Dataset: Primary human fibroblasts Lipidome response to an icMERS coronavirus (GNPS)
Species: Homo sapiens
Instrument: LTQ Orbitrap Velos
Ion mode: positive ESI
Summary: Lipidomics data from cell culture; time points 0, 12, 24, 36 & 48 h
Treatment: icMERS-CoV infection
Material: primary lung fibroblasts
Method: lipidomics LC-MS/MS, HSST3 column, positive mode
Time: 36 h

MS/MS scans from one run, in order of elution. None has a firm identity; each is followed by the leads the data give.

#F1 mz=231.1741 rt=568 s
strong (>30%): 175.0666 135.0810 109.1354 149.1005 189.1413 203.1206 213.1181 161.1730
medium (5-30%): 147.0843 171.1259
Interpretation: Ion formula C16H23O+; adduct and structure open. A better scan would help confirm this. Some main peaks are unassigned, so the spectrum may be mixed.

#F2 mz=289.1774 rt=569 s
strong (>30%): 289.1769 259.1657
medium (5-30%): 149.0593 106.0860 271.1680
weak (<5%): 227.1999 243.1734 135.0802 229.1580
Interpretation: Tentative composition C18H25O3+. This spectrum alone may not be enough to confirm it.

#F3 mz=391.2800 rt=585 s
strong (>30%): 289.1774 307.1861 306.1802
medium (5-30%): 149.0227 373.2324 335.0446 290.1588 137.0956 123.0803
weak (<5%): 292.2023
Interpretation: Tentative composition C24H39O4+. A better scan would help confirm this. Confidence 0.68.
Chance of each structure for C24H38O4 [M+H]+: 0.18 Bis(2-ethylhexyl) terephthalate, CCCCC(CC)COC(=O)c1ccc(C(=O)OCC(CC)CCCC)cc1; 0.03 bis(2-ethylhexyl) benzene-1,3-dicarboxylate, CCCCC(CC)COC(=O)c1cccc(C(=O)OCC(CC)CCCC)c1; 0.79 something else
Peak assignments: 289.1774 C18H25O3+; 149.0227 C8H5O3+; 137.0956 C9H13O+; 123.0803 C8H11O+

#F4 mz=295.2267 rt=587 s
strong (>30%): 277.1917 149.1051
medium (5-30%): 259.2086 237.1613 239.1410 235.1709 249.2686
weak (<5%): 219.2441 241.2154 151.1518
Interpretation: Ion formula C18H31O3+; adduct and structure open. A better scan would help confirm this. Some main peaks are unassigned, so the spectrum may be mixed.

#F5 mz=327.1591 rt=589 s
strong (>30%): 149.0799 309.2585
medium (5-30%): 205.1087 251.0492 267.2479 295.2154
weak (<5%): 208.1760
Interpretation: Likely formula C20H22O4 ([M+H]+, ion C20H23O4+). A better scan would help confirm this. Confidence 0.93.
Chance of each structure for C20H22O4 [M+H]+: 0.19 CCOc1ccc(C(=O)CCC(=O)c2ccc(OCC)cc2)cc1 (in silico); 0.81 something else
Peak assignments: 149.0799 C6H13O4+

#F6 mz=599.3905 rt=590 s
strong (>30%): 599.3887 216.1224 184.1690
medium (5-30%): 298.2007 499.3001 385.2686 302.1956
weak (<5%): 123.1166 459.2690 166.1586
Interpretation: Low-mass fragments fit 166.1586 C11H20N+, 123.1166 C9H15+.

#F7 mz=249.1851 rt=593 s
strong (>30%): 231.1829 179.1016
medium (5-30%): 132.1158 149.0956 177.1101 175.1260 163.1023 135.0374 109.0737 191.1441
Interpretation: Tentative composition C16H25O2+. A better scan would help confirm this. Some main peaks are unassigned, so the spectrum may be mixed.

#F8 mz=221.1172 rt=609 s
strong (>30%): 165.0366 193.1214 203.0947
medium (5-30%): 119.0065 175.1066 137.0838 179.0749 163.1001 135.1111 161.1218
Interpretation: Ion formula C13H17O3+; adduct and structure open. A better scan would help confirm this. Some main peaks are unassigned, so the spectrum may be mixed.

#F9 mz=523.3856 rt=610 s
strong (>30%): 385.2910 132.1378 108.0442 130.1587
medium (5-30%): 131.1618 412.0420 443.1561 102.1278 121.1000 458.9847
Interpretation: Ranked ion formulas (unconfirmed): C26H56N2O6P+ 0.09. Low-mass fragments fit 132.1378 C7H18NO+, 130.1587 C8H20N+, 102.1278 C6H16N+.

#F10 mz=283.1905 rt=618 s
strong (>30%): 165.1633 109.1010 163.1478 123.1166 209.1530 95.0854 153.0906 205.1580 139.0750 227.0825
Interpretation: Likely formula C16H26O4 ([M+H]+, ion C16H27O4+). Confidence 0.86.
Peak assignments: 209.1530 C13H21O2+ (loss of C3H6O2); 205.1580 C14H21O+ (loss of C2H6O3); 165.1633 C12H21+; 163.1478 C12H19+; 153.0906 C9H13O2+; 139.0750 C8H11O2+; 123.1166 C9H15+; 109.1010 C8H13+; 95.0854 C7H11+

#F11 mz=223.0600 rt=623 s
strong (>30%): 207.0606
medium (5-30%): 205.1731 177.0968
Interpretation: Reads as siloxane background ion. A better scan would help confirm this. Confidence 0.93.

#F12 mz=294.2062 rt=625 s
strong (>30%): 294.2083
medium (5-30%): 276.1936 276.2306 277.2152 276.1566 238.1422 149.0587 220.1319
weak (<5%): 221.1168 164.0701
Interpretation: Tentative composition C17H28NO3+. Confidence 0.88.
Peak assignments: 294.2083 C17H28NO3+ precursor; 276.1936 C17H26NO2+ (loss of H2O); 238.1422 C13H20NO3+ (loss of C4H8); 221.1168 C13H17O3+ (loss of C4H11N); 220.1319 C13H18NO2+ (loss of C4H10O); 164.0701 C9H10NO2+; 149.0587 C9H9O2+

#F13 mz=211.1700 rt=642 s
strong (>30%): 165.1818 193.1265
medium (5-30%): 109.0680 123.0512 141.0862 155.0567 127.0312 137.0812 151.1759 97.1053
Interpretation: Ion formula C13H23O2+; adduct and structure open. A better scan would help confirm this. Some main peaks are unassigned, so the spectrum may be mixed.

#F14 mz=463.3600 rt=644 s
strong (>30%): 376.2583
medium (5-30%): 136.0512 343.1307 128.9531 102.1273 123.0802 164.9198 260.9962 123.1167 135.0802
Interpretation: Low-mass fragments fit 123.1167 C9H15+, 102.1273 C6H16N+.

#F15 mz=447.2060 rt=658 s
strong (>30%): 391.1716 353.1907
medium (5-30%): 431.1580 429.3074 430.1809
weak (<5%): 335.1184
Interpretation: Ranked ion formulas (unconfirmed): C30H27N2O2+ 0.55; C18H31N4O9+ 0.18; C27H31N2O2S+ 0.11. The first would be C30H26N2O2 as [M+H]+. If C30H27N2O2+: peaks explained: 430.1809 C30H24NO2+, 391.1716 C28H23O2+, 353.1907 C26H25O+, 335.1184 C23H15N2O+.

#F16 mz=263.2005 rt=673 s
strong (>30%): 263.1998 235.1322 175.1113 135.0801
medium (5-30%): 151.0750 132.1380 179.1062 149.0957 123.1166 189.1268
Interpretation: Tentative composition C17H27O2+. Confidence 0.89.
Peak assignments: 263.1998 C17H27O2+ precursor; 189.1268 C13H17O+ (loss of C4H10O); 179.1062 C11H15O2+ (loss of C6H12); 175.1113 C12H15O+ (loss of C5H12O); 151.0750 C9H11O2+; 149.0957 C10H13O+; 135.0801 C9H11O+; 123.1166 C9H15+

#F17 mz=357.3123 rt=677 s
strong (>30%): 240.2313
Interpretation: Ranked ion formulas (unconfirmed): C20H41N2O3+ 0.21.

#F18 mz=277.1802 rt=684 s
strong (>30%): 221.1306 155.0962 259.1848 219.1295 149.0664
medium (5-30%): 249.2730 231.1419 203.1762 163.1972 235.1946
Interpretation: Ion formula C17H25O3+; adduct and structure open. A better scan would help confirm this. Some main peaks are unassigned, so the spectrum may be mixed.

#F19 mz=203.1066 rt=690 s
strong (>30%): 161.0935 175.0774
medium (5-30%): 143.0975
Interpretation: Ion formula C13H15O2+; adduct and structure open. A better scan would help confirm this. Some main peaks are unassigned, so the spectrum may be mixed.

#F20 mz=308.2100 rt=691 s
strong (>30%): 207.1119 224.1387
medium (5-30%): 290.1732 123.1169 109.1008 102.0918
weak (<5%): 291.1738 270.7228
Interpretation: Low-mass fragments fit 123.1169 C9H15+, 109.1008 C8H13+.

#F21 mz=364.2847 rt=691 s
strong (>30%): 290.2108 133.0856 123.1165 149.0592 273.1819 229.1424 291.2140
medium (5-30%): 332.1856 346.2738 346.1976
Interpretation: Ion formula C22H38NO3+; adduct and structure open. A better scan would help confirm this. Confidence 0.96.
Peak assignments: 346.2738 C22H36NO2+ (loss of H2O); 290.2108 C18H28NO2+ (loss of C4H10O); 149.0592 C9H9O2+; 123.1165 C9H15+

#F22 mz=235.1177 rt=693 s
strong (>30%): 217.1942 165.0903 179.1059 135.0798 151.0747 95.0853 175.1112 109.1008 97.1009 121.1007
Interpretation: Low-mass fragments fit 97.1009 C7H13+, 95.0853 C7H11+.

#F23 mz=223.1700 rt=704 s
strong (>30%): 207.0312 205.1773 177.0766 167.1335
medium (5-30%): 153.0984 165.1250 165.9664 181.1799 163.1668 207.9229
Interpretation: Ion formula C14H23O2+; adduct and structure open. A better scan would help confirm this. Some main peaks are unassigned, so the spectrum may be mixed.

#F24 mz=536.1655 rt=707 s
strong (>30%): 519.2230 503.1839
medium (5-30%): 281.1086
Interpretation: Reads as siloxane background ion. A better scan would help confirm this. Confidence 0.93.

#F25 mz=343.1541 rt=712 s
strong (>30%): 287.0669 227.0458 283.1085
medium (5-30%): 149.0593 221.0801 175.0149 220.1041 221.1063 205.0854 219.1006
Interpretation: Probably not a sample metabolite as such: calcium adduct ion, CaC14H27N2O5+. Confidence 0.51.

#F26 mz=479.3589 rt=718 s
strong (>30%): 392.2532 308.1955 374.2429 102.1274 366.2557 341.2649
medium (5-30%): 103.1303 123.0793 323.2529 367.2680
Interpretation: Low-mass fragments fit 102.1274 C6H16N+.

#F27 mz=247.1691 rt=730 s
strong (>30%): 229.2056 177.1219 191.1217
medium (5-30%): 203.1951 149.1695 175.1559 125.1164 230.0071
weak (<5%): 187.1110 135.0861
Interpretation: Ion formula C16H23O2+; adduct and structure open. A better scan would help confirm this. Some main peaks are unassigned, so the spectrum may be mixed.

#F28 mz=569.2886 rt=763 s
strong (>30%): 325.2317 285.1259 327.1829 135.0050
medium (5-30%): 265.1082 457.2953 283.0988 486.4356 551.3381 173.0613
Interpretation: Tentative composition C36H41O6+. A better scan would help confirm this.

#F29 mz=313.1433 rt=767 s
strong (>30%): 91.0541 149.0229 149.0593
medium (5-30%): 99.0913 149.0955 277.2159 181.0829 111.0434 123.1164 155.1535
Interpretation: [M+H]+ of C19H20O4; a weak lead is Benzyl butyl phthalate, CCCCOC(=O)c1ccccc1C(=O)OCc1ccccc1 or something close to it. Class: Benzene and substituted derivatives. Confidence 0.69.
Chance of each structure for C19H20O4 [M+H]+: 0.44 Benzyl butyl phthalate, CCCCOC(=O)c1ccccc1C(=O)OCc1ccccc1; 0.56 something else
Peak assignments: 149.0955 C10H13O+; 149.0593 C9H9O2+; 149.0229 C8H5O3+; 123.1164 C9H15+; 111.0434 C6H7O2+; 91.0541 C7H7+

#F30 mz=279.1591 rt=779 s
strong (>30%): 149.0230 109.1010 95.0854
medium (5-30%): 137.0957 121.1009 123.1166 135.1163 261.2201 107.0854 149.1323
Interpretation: Likely formula C16H22O4 ([M+H]+, ion C16H23O4+). Class: Benzene and substituted derivatives. Confidence 0.94.
Chance of each structure for C16H22O4 [M+H]+: 0.20 Dibutyl phthalate, CCCCOC(=O)c1ccccc1C(=O)OCCCC; 0.11 Diisobutyl phthalate, CC(C)COC(=O)c1ccccc1C(=O)OCC(C)C; 0.06 MEHP, CCCCC(CC)COC(=O)c1ccccc1C(=O)O; 0.04 Octyl hydrogen phthalate, CCCCCCCCOC(=O)c1ccccc1C(=O)O; 0.59 something else
Peak assignments: 149.1323 C11H17+; 149.0230 C8H5O3+; 137.0957 C9H13O+; 135.1163 C10H15+; 123.1166 C9H15+; 121.1009 C9H13+; 109.1010 C8H13+; 107.0854 C8H11+; 95.0854 C7H11+

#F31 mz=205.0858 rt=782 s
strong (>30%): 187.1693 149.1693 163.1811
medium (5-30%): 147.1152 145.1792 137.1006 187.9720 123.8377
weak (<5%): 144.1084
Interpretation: Ion formula C12H13O3+; adduct and structure open. A better scan would help confirm this. Some main peaks are unassigned, so the spectrum may be mixed.

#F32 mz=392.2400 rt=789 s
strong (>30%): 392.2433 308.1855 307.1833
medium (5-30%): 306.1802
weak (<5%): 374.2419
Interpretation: Tentative composition C22H34NO5+. A better scan would help confirm this. Confidence 0.65.
Peak assignments: 392.2433 C22H34NO5+ precursor; 308.1855 C17H26NO4+ (loss of C5H8O)

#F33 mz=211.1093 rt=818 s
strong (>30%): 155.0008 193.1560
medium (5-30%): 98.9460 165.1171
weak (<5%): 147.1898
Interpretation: Tentative composition C8H20O4P+. A better scan would help confirm this. Some main peaks are unassigned, so the spectrum may be mixed.

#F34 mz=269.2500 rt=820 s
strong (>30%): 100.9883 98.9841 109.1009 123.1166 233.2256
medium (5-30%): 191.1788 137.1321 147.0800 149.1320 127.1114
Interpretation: No confident match or formula.
